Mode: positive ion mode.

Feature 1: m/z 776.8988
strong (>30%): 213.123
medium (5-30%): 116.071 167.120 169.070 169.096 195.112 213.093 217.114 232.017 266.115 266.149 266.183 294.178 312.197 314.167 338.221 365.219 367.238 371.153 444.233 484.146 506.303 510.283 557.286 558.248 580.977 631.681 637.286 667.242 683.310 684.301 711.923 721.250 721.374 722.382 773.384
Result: Small ions: 116.071 C5H10NO2+. Retention time: 163 s.

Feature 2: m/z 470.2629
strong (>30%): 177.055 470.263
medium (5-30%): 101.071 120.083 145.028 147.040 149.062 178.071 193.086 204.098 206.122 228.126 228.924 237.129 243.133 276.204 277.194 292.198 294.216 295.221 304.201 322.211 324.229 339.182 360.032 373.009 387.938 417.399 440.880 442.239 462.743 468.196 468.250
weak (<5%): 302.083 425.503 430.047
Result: C26H36N3O5+; most likely C26H35N3O5 as [M+H]+. No structure assigned. A better scan would help confirm this. Estimated probability 0.73. Retention time: 165 s.
Assigned peaks: 470.263 = precursor; 324.229 = C17H30N3O3+ loss of C9H6O2; 322.211 = C17H28N3O3+ loss of C9H8O2; 304.201 = C17H26N3O2+ loss of C9H10O3; 294.216 = C16H28N3O2+ loss of C10H8O3; 277.194 = C21H25+ loss of C5H11N3O5; 243.133 = C11H19N2O4+; 237.129 = C17H17O+; 204.098 = C7H14N3O4+; 193.086 = C11H13O3+; 178.071 = C6H12NO5+; 177.055 = C10H9O3+; 147.040 = C4H7N2O4+; 145.028 = C9H5O2+; 101.071 = C4H9N2O+

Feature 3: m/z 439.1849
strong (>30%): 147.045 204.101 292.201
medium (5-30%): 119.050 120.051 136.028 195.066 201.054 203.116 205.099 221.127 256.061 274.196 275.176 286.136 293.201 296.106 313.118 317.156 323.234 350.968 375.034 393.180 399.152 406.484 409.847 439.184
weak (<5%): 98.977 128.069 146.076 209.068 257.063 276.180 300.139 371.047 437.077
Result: Ion formula probably C24H27N2O6+. A better scan would help confirm this. Estimated probability 0.72. Retention time: 165 s.
Assigned peaks: 439.184 = precursor; 399.152 = C21H23N2O6+ loss of C3H4; 393.180 = C23H25N2O4+ loss of CH2O2; 317.156 = C22H21O2+ loss of C2H6N2O4; 313.118 = C17H17N2O4+ loss of C7H10O2; 300.139 = C21H18NO+ loss of C3H9NO5; 296.106 = C21H14NO+ loss of C3H13NO5; 293.201 = C20H25N2+ loss of C4H2O6; 275.176 = C16H23N2O2+ loss of C8H4O4; 256.061 = C14H10NO4+ loss of C10H17NO2; 221.127 = C12H17N2O2+; 205.099 = C11H13N2O2+; 204.101 = C12H14NO2+; 201.054 = C12H9O3+; 195.066 = C10H11O4+; 147.045 = C9H7O2+; 119.050 = C8H7O+

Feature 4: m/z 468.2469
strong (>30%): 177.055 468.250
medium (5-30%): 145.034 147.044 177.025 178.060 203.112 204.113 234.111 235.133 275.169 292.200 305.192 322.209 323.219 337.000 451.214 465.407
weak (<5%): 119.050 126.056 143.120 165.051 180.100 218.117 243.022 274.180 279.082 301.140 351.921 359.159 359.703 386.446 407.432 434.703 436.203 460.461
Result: Ion formula probably C26H34N3O5+. Estimated probability 0.58. Retention time: 171 s.
Chance of each structure for C26H33N3O5 [M+H]+: 20% COc1cc(C=CC(=O)NCCCNCCCCNC(=O)C=Cc2ccc(O)cc2)ccc1O; 5% COc1cc(C=CC(=O)N(CCCN)CCCCNC(=O)C=Cc2ccc(O)cc2)ccc1O; 75% other
Assigned peaks: 468.250 = precursor; 359.159 = C19H23N2O5+ loss of C7H11N; 305.192 = C22H25O+ loss of C4H9N3O4; 292.200 = C16H26N3O2+ loss of C10H8O3; 274.180 = C17H24NO2+ loss of C9H10N2O3; 235.133 = C14H19O3+; 234.111 = C13H16NO3+; 218.117 = C13H16NO2+; 204.113 = C11H14N3O+; 177.055 = C10H9O3+; 165.051 = C4H9N2O5+; 147.044 = C9H7O2+; 126.056 = C6H8NO2+; 119.050 = C8H7O+

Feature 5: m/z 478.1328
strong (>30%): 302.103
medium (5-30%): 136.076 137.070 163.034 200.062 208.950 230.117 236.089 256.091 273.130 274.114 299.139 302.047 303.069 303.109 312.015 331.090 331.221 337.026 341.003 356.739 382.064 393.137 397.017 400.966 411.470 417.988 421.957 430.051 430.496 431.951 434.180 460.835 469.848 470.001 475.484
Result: Ion formula probably C22H24NO11+. A better scan would help confirm this. Estimated probability 0.71. Retention time: 175 s.
Assigned peaks: 303.069 = C12H15O9+ loss of C10H9NO2; 302.103 = C16H16NO5+ loss of C6H8O6; 230.117 = C14H16NO2+; 136.076 = C8H10NO+

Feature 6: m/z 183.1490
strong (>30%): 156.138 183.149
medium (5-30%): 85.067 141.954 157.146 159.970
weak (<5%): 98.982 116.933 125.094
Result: C10H19N2O+; most likely C10H18N2O as [M+H]+. No structure assigned. A better scan would help confirm this. Estimated probability 0.91. Retention time: 181 s.
Assigned peaks: 183.149 = precursor; 156.138 = C9H18NO+ loss of HCN

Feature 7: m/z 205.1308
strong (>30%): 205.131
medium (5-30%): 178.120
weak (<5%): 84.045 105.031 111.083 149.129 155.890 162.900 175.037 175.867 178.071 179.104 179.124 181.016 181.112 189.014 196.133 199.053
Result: Composition C10H18N2NaO+; not identified further. A better scan would help confirm this. Estimated probability 0.91. Retention time: 182 s.
Assigned peaks: 205.131 = precursor; 178.120 = C9H17NNaO+ loss of HCN; 105.031 = C5H6NaO+ loss of C5H12N2; 84.045 = C4H6NO+ loss of C6H12NNa

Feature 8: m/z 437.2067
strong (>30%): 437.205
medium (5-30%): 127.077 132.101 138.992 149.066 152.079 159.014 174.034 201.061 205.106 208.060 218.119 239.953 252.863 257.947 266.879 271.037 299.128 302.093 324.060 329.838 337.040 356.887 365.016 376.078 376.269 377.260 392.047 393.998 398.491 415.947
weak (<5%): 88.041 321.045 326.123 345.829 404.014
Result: Ion formula probably C23H30N2NaO5+. A better scan would help confirm this. Retention time: 183 s.

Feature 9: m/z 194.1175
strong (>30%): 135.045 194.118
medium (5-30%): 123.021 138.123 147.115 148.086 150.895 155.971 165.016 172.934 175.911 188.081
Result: Ion formula probably C11H16NO2+. Retention time: 185 s.

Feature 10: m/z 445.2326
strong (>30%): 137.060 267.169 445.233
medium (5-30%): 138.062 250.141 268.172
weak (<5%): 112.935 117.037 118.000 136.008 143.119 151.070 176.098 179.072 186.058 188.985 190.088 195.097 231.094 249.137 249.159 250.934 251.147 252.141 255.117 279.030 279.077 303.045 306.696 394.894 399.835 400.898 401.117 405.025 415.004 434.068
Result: C24H33N2O6+; most likely C24H32N2O6 as [M+H]+. No structure assigned. Estimated probability 0.82. Retention time: 186 s.
Chance of each structure for C24H32N2O6 [M+H]+: 43% JBIR-94, COc1cc(CCC(=O)NCCCCNC(=O)CCc2ccc(O)c(OC)c2)ccc1O; 57% other
Assigned peaks: 445.233 = precursor; 267.169 = C14H23N2O3+ loss of C10H10O3; 249.159 = C14H21N2O2+ loss of C10H12O4; 195.097 = C6H15N2O5+; 143.119 = C7H15N2O+; 137.060 = C8H9O2+

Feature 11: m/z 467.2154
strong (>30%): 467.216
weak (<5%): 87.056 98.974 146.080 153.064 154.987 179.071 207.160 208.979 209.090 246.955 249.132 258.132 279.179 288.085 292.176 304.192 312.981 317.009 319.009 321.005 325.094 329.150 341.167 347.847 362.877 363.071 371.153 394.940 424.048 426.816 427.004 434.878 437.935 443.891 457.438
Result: Ion formula probably C24H32N2NaO6+. Another ion of the same compound would help confirm this. Retention time: 187 s.

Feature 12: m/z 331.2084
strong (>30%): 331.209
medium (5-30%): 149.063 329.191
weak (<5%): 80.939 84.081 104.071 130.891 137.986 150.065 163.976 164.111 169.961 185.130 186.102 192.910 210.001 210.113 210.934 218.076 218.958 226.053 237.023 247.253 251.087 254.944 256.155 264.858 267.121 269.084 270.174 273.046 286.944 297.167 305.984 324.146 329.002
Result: Small ions: 104.071 C4H10NO2+, 84.081 C5H10N+. Often a marker: 84.081 (lysine or pipecolate immonium); isomers are possible. Retention time: 189 s.

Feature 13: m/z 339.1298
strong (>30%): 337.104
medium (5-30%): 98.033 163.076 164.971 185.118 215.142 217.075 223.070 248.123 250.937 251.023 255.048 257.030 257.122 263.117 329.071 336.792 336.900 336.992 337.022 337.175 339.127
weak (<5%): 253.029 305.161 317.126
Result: Composition C17H20N2NaO4+; not identified further. Another ion of the same compound would help confirm this. Much of the strong signal is not assigned to this ion. Retention time: 192 s.

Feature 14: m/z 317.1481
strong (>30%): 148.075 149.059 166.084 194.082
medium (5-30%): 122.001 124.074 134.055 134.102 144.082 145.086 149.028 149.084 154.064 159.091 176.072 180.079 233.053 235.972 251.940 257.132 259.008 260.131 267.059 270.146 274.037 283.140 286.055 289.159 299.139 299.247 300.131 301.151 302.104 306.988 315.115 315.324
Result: Composition C17H21N2O4+; not identified further. A better scan would help confirm this. Estimated probability 0.94. Retention time: 193 s.
Assigned peaks: 299.139 = C17H19N2O3+ loss of H2O; 194.082 = C10H12NO3+ loss of C7H9NO; 176.072 = C10H10NO2+ loss of C7H11NO2; 159.091 = C10H11N2+ loss of C7H10O4; 154.064 = C11H8N+ loss of C6H13NO4; 149.059 = C9H9O2+ loss of C8H12N2O2; 148.075 = C9H10NO+ loss of C8H11NO3; 145.086 = C7H13O3+ loss of C10H8N2O; 144.082 = C10H10N+ loss of C7H11NO4; 124.074 = C7H10NO+ loss of C10H11NO3

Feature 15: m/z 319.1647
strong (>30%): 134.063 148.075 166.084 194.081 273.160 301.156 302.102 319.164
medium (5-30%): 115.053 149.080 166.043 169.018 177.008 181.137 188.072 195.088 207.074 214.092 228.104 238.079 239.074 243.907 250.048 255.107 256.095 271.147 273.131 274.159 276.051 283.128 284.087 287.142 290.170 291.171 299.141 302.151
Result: C17H23N2O4+; most likely C17H22N2O4 as [M+H]+. No structure assigned. Estimated probability 0.77. Retention time: 198 s.
Assigned peaks: 319.164 = precursor; 301.156 = C17H21N2O3+ loss of H2O; 291.171 = C16H23N2O3+ loss of CO; 273.160 = C16H21N2O2+ loss of CH2O2; 194.081 = C10H12NO3+ loss of C7H11NO; 188.072 = C11H10NO2+ loss of C6H13NO2; 148.075 = C9H10NO+ loss of C8H13NO3; 115.053 = C9H7+

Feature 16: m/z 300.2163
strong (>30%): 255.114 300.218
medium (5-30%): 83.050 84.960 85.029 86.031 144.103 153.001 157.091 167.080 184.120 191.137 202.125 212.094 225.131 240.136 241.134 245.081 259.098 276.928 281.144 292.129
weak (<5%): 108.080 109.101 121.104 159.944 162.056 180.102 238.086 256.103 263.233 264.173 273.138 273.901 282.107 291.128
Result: Ion formula probably C16H30NO4+. A better scan would help confirm this. Retention time: 206 s.

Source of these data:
Species: Homo sapiens
MS platform: impact
Extract: ethanol-water (9:1)
Method: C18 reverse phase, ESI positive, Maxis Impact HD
Material: feces
Time: day 24
Clinical group: healthy
Project: Malawi Legume Study
